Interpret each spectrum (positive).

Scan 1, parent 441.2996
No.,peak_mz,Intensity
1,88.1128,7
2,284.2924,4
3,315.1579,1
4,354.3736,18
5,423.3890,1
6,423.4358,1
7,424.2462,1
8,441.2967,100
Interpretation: Tentative composition C26H42NaO4+. Another ion of the same compound would help confirm this. Observed at 294 s.

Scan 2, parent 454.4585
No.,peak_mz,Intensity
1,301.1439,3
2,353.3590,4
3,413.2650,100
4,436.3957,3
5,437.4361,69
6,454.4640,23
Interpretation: Tentative composition C29H60NO2+. Some main peaks are unassigned, so the spectrum may be mixed. Observed at 287 s.

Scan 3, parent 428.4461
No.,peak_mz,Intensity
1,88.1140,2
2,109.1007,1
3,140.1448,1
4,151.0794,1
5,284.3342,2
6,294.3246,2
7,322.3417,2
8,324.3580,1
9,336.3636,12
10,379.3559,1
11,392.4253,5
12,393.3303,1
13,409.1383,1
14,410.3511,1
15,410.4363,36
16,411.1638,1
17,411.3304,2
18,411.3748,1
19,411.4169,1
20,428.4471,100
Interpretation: Precursor loses H2O to 410.4363, 2 H2O to 392.4253. Ranked ion formulas (unconfirmed): C27H58NO2+ 0.81. The first would be C27H57NO2 as [M+H]+. Under C27H58NO2+: assigned ions: 410.4363 C27H56NO+, 392.4253 C27H54N+. Observed at 284 s.

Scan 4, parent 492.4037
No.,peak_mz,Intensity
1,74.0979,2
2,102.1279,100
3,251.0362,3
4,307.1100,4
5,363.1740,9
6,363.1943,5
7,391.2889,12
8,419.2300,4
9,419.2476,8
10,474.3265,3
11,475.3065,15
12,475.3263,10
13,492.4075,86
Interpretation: Tentative composition C30H54NO4+. A better scan would help confirm this. Observed at 295 s.

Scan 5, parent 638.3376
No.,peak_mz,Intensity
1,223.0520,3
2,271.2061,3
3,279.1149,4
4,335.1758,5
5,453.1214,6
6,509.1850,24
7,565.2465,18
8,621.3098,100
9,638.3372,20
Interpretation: Tentative composition C33H54NO7P2+. Observed at 282 s.
Candidates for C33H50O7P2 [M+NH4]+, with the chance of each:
CC(C)(C)c1ccc(OP2OCC3(CO2)COP(=O)(Oc2ccc(C(C)(C)C)cc2C(C)(C)C)OC3)c(C(C)(C)C)c1 (0.39)
not listed (0.61)
Peaks:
453.1214 = C21H27O7P2+
509.1850 = C25H35O7P2+
565.2465 = C29H43O7P2+ (loss of C4H11N)
621.3098 = C33H51O7P2+ (loss of NH3)
638.3372 = precursor

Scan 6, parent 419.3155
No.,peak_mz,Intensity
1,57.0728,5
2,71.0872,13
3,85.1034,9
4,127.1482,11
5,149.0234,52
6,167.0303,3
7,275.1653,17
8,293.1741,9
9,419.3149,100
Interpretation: Likely Diisononyl phthalate, CC(C)CCCCCCOC(=O)c1ccccc1C(=O)OCCCCCCC(C)C or a close isomer (C26H42O4, [M+H]+). Observed at 284 s.
Candidates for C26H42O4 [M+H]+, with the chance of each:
Diisononyl phthalate, CC(C)CCCCCCOC(=O)c1ccccc1C(=O)OCCCCCCC(C)C (0.76)
Bis(3,5,5-trimethylhexyl) phthalate, CC(CCOC(=O)c1ccccc1C(=O)OCCC(C)CC(C)(C)C)CC(C)(C)C (0.08)
not listed (0.16)
Peaks:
127.1482 = C9H19+
149.0234 = C8H5O3+
275.1653 = C17H23O3+
293.1741 = C17H25O4+
419.3149 = precursor

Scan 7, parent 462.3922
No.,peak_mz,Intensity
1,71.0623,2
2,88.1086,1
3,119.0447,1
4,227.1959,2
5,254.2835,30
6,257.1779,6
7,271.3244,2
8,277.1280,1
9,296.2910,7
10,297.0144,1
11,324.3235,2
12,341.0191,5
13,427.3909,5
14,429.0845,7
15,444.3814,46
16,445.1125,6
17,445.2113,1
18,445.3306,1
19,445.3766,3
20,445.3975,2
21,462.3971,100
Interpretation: Tentative composition C29H52NO3+. A better scan would help confirm this. Observed at 295 s.
Peaks:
254.2835 = C17H36N+
444.3814 = C29H50NO2+ (loss of H2O)
462.3971 = precursor

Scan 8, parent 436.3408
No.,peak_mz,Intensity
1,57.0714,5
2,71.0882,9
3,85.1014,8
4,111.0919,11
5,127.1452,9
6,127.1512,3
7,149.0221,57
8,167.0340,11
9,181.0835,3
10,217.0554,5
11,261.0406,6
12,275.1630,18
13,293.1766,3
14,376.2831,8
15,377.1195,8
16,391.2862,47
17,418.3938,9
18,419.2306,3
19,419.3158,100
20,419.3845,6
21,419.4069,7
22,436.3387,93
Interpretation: Precursor loses NH3 to 419.3158. Small ions: 111.0919 C6H11N2+, 85.1014 C6H13+. Observed at 290 s.

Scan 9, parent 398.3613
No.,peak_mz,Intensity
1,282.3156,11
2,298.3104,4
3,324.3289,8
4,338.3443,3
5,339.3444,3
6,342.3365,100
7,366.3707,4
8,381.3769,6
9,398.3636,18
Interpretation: Likely formula C24H47NO3 ([M+H]+, ion C24H48NO3+). Observed at 290 s.
Peaks:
282.3156 = C19H40N+
342.3365 = C21H44NO2+ (loss of C3H4O)
398.3636 = precursor

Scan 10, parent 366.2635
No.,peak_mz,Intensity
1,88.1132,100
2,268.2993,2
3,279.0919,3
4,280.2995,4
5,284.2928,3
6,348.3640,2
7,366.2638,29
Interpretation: Tentative composition C21H36NO4+. A better scan would help confirm this. Observed at 294 s.
Peaks:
88.1132 = C5H14N+
366.2638 = precursor

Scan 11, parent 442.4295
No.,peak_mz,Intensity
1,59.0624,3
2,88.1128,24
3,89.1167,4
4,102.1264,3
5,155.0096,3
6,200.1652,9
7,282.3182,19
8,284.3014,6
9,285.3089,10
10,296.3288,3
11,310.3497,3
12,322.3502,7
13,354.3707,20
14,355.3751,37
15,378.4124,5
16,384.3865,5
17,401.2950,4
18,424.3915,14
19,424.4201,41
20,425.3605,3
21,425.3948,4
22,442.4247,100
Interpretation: Precursor loses H2O to 424.4201, CH2O2 + H2O to 378.4124. Small ions: 88.1128 C5H14N+. Observed at 295 s.

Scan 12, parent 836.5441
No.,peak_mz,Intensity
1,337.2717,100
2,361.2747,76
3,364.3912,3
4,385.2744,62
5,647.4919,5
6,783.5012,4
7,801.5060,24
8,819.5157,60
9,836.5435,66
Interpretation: Composition C46H79NO10P+; not identified further. Class: Glycerophospholipids. Observed at 283 s.
Peaks:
361.2747 = C23H37O3+
801.5060 = C46H74O9P+ (loss of H2O + NH3)
819.5157 = C46H76O10P+ (loss of NH3)
836.5435 = precursor

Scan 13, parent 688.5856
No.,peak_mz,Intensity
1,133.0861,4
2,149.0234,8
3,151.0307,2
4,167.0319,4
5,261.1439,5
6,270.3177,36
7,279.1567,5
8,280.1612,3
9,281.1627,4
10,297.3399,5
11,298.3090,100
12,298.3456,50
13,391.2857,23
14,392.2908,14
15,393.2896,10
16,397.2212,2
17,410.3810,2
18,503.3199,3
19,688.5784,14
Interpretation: Ranked ion formulas (unconfirmed): C43H78NO5+ 0.66. The first would be C43H74O5 as [M+NH4]+. Under C43H78NO5+: fragment formulas: 391.2857 C24H39O4+, 298.3456 C20H44N+, 298.3090 C19H40NO+, 149.0234 C8H5O3+. Observed at 288 s.

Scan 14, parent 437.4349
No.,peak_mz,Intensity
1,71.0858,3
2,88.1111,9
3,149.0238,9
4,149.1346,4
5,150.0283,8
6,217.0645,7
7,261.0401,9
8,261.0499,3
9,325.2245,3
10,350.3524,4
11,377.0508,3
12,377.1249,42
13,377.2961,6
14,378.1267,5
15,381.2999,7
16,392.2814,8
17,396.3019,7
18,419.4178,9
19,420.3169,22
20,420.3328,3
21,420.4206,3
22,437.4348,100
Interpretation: Tentative composition C29H57O2+. Another ion of the same compound would help confirm this. Observed at 290 s.

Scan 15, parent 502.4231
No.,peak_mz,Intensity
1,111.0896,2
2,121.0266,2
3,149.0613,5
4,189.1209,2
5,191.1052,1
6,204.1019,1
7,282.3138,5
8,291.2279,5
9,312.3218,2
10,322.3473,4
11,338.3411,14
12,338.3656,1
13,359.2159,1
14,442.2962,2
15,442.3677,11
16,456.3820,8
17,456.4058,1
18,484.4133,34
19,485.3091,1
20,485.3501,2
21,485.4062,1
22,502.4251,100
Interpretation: Tentative composition C32H56NO3+. A better scan would help confirm this. Observed at 291 s.
Candidates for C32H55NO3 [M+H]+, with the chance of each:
CCCCN(C)C(=O)CCCCCCCC1CC2CC(=O)CCC2(C)C2CCC3(C)C(O)CCC3C12 (0.15)
not listed (0.85)
Peaks:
322.3473 = C22H44N+
338.3411 = C22H44NO+
442.3677 = C29H48NO2+ (loss of C3H8O)
456.3820 = C30H50NO2+ (loss of C2H6O)
484.4133 = C32H54NO2+ (loss of H2O)
502.4251 = precursor

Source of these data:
Source: Mus musculus
Treatment: high-fat diet plus streptozotocin
Strain: C57BL/6
Time: 24 weeks of age
Material: dorsal root ganglia
Data set: Metabolomics Workbench ST000676 - GNPS - Effect of high fat diet and streptozotocin treatment on neuropathy
Accession: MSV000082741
